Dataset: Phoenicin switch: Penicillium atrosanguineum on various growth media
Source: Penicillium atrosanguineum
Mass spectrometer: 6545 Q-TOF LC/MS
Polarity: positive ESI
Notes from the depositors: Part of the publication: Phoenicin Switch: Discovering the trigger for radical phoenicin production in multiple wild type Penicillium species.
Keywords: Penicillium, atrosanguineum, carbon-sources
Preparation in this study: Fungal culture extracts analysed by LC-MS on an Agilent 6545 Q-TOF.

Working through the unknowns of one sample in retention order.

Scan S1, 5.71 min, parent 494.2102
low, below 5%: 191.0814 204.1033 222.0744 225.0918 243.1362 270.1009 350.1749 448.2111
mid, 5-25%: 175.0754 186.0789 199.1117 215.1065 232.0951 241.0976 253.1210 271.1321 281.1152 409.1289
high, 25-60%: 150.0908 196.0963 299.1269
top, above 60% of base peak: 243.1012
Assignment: Candidate ion formulas, none certain: C23H32N3O9+ 0.15. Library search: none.

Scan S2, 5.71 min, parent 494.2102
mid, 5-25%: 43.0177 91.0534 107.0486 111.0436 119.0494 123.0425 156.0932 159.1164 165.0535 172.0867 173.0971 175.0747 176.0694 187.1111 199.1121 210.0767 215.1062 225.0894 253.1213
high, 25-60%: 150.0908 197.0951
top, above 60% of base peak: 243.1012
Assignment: By mass alone: 159.1164 C12H15+, 91.0534 C7H7+, 43.0177 C2H3O+. Formula: undetermined. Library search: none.

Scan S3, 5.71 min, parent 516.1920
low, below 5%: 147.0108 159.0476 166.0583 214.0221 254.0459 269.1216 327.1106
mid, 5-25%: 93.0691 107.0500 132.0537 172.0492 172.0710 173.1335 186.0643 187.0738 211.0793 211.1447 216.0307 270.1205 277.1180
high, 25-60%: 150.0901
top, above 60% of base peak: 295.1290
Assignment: By mass alone: 107.0500 C7H7O+, 93.0691 C7H9+. Formula: undetermined. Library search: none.

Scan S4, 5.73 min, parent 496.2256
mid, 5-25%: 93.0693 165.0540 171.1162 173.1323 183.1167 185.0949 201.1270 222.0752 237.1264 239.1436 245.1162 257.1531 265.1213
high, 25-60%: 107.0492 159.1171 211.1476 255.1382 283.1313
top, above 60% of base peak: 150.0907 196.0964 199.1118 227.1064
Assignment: By mass alone: 173.1323 C13H17+, 171.1162 C13H15+, 159.1171 C12H15+, 93.0693 C7H9+. Formula: undetermined. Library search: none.

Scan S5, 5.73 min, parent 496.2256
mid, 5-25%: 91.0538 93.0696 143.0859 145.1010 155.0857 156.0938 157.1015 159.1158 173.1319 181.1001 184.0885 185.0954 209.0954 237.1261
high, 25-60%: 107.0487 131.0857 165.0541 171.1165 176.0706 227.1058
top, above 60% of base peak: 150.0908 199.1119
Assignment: By mass alone: 173.1319 C13H17+, 171.1165 C13H15+, 157.1015 C12H13+, 155.0857 C12H11+, 145.1010 C11H13+, 143.0859 C11H11+, 131.0857 C10H11+, 93.0696 C7H9+, 91.0538 C7H7+. Possible markers: 91.0538 (benzyl or tropylium). Formula: undetermined. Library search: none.

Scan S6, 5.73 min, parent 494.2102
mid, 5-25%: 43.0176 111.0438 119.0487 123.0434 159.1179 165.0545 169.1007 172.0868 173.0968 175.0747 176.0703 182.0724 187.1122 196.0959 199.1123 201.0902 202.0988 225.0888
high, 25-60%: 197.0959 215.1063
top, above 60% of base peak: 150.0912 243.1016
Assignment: By mass alone: 169.1007 C13H13+, 43.0176 C2H3O+. Formula: undetermined. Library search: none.

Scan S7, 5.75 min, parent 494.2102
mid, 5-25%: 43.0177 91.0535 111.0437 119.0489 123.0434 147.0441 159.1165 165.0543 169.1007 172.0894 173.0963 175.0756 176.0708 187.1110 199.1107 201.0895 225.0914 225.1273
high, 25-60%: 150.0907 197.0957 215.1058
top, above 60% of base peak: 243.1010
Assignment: By mass alone: 169.1007 C13H13+, 159.1165 C12H15+, 91.0535 C7H7+, 43.0177 C2H3O+. Formula: undetermined. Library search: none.

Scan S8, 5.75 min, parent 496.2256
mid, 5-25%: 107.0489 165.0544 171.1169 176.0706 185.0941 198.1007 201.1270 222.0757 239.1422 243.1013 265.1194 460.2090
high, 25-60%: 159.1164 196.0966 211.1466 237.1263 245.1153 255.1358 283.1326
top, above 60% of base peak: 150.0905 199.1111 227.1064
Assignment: By mass alone: 171.1169 C13H15+, 159.1164 C12H15+. Formula: undetermined. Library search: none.

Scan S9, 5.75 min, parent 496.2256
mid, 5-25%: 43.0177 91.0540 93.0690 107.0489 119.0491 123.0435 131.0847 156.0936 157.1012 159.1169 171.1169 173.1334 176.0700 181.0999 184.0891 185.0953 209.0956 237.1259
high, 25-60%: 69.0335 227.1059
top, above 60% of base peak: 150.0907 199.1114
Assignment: By mass alone: 171.1169 C13H15+, 159.1169 C12H15+, 157.1012 C12H13+, 131.0847 C10H11+, 91.0540 C7H7+, 43.0177 C2H3O+. Possible markers: 91.0540 (benzyl or tropylium). Formula: undetermined. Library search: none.

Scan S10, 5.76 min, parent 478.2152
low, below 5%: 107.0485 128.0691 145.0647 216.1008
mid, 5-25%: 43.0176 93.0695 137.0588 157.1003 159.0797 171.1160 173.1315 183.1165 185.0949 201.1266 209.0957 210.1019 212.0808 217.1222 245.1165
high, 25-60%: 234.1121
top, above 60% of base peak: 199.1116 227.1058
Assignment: By mass alone: 171.1160 C13H15+, 157.1003 C12H13+, 93.0695 C7H9+, 43.0176 C2H3O+. Formula: undetermined. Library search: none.

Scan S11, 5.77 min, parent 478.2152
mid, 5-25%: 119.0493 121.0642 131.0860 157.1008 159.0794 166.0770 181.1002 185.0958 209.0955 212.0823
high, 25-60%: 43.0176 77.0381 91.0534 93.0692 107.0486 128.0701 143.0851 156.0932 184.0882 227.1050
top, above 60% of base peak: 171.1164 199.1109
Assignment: By mass alone: 171.1164 C13H15+, 157.1008 C12H13+, 143.0851 C11H11+, 131.0860 C10H11+, 93.0692 C7H9+, 91.0534 C7H7+, 77.0381 C6H5+, 43.0176 C2H3O+. Possible markers: 91.0534 (benzyl or tropylium). Formula: undetermined. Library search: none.

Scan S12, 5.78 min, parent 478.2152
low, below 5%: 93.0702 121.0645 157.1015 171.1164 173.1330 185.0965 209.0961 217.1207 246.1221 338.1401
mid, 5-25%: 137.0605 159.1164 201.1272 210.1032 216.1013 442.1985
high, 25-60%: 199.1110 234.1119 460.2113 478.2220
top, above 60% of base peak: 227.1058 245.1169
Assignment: By mass alone: 159.1164 C12H15+, 137.0605 C8H9O2+. Candidate ion formulas, none certain: C21H33N3NaO8+ 0.10. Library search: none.

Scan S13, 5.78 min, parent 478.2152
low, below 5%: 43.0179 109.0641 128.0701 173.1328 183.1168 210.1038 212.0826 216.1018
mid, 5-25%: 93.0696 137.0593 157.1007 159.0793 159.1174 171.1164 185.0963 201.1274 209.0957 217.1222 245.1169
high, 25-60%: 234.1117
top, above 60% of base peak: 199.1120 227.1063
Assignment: By mass alone: 171.1164 C13H15+, 159.1174 C12H15+, 157.1007 C12H13+, 93.0696 C7H9+. Formula: undetermined. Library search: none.

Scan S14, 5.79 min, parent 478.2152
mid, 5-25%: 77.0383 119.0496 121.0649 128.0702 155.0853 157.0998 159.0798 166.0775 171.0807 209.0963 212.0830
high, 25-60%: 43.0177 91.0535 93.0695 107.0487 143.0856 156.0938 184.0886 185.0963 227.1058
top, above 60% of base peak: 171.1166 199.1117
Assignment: By mass alone: 171.1166 C13H15+, 155.0853 C12H11+, 143.0856 C11H11+, 93.0695 C7H9+, 91.0535 C7H7+, 77.0383 C6H5+, 43.0177 C2H3O+. Possible markers: 91.0535 (benzyl or tropylium). Formula: undetermined. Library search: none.

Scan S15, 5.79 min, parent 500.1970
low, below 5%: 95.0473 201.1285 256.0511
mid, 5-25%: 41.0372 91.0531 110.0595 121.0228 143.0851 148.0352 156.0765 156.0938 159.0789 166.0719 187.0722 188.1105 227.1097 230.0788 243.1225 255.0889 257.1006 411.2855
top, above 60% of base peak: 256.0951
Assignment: By mass alone: 143.0851 C11H11+. Candidate ion formulas, none certain: C27H29F3N3OS+ 0.46. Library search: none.

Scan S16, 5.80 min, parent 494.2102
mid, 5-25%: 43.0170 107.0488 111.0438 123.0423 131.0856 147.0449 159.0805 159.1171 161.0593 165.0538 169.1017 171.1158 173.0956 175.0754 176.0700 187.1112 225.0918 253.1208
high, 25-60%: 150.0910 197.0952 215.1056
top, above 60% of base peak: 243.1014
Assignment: By mass alone: 169.1017 C13H13+, 159.1171 C12H15+, 131.0856 C10H11+, 43.0170 C2H3O+. Formula: undetermined. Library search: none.

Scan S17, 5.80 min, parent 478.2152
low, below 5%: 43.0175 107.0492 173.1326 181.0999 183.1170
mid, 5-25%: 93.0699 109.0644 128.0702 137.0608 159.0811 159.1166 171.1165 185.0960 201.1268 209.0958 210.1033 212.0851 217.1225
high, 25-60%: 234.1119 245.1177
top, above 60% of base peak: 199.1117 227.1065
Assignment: By mass alone: 171.1165 C13H15+, 159.1166 C12H15+, 93.0699 C7H9+. Formula: undetermined. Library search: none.

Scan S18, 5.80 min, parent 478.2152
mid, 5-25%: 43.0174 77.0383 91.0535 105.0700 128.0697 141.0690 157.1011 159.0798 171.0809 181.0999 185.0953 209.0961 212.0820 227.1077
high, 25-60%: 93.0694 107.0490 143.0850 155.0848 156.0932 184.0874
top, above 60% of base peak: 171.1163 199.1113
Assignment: By mass alone: 171.1163 C13H15+, 157.1011 C12H13+, 155.0848 C12H11+, 143.0850 C11H11+, 141.0690 C11H9+, 105.0700 C8H9+, 93.0694 C7H9+, 91.0535 C7H7+, 77.0383 C6H5+, 43.0174 C2H3O+. Possible markers: 91.0535 (benzyl or tropylium). Formula: undetermined. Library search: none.

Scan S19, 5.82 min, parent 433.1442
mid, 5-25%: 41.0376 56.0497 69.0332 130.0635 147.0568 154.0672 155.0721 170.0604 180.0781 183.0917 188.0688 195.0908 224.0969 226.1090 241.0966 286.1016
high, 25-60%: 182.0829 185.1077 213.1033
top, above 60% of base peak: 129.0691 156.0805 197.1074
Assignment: By mass alone: 156.0805 C11H10N+, 129.0691 C10H9+, 56.0497 C3H6N+, 41.0376 C3H5+. Candidate ion formulas, none certain: C21H26ClN4O2S+ 0.14. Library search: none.

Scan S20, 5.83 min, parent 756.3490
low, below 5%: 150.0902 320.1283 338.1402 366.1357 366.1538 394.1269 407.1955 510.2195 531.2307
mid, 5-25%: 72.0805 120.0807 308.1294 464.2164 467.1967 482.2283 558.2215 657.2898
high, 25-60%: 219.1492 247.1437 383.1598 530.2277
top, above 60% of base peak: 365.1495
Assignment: By mass alone: 120.0807 C8H10N+, 72.0805 C4H10N+. Formula: undetermined. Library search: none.

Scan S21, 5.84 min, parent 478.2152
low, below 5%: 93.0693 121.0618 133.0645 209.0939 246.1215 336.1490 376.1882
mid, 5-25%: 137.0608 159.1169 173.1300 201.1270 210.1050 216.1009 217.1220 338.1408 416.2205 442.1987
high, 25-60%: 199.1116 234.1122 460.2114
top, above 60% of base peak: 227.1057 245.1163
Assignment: By mass alone: 159.1169 C12H15+. Candidate ion formulas, none certain: C19H38NNaO9P+ 0.10. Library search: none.

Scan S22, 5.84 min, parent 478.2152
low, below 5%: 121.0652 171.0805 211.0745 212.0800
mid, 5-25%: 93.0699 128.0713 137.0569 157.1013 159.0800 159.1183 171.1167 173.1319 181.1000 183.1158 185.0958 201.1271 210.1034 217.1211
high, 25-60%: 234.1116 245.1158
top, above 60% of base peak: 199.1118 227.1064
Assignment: By mass alone: 173.1319 C13H17+, 171.1167 C13H15+, 157.1013 C12H13+, 128.0713 C6H10NO2+, 93.0699 C7H9+. Formula: undetermined. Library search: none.
